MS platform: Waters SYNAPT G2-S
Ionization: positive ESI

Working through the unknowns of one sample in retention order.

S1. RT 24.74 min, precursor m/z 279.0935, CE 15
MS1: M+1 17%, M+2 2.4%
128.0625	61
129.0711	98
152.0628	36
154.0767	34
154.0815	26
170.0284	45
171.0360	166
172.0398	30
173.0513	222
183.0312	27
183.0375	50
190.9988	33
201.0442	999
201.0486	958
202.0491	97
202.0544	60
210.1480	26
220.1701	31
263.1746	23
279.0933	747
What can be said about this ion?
Composition C18H16OP+; not identified further. This scan alone may not settle the call. Much of the strong signal is not assigned to this ion.

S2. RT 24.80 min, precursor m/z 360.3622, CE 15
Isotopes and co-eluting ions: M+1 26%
114.0869	21
119.0890	51
124.0780	28
175.1131	30
181.8501	23
194.9740	54
236.9185	43
240.2642	27
240.2776	32
248.0444	21
260.7816	44
268.3007	811	C18H38N+
268.9830	21
269.3005	159
269.3083	44
291.1226	41
315.1674	23
342.2769	30
348.0459	36
349.2750	45
355.1690	31
360.3612	999	precursor
Best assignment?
[M]+ of C25H46N; a weak lead is Cetalkonium, CCCCCCCCCCCCCCCC[N+](C)(C)Cc1ccccc1 or something close to it. Confidence 0.56.
Candidates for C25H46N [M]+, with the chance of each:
  0.56 Cetalkonium, CCCCCCCCCCCCCCCC[N+](C)(C)Cc1ccccc1
  0.44 not listed

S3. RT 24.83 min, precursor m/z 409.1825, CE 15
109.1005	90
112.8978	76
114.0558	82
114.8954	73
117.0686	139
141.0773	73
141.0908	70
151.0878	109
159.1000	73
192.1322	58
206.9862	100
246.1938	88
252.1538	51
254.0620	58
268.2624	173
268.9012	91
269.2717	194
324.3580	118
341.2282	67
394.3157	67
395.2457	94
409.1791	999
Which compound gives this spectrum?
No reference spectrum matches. Formula: undetermined. By mass alone: 151.0878 C8H11N2O+, 141.0773 C5H9N4O+, 114.0558 C5H8NO2+. The spectrum may be mixed.

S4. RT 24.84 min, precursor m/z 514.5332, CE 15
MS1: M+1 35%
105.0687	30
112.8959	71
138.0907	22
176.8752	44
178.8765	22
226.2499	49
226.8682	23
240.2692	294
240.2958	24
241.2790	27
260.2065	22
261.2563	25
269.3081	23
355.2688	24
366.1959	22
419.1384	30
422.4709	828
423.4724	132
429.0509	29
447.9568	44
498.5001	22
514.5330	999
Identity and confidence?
Best ion formula, uncertain: C36H68N+. This scan alone may not settle the call.
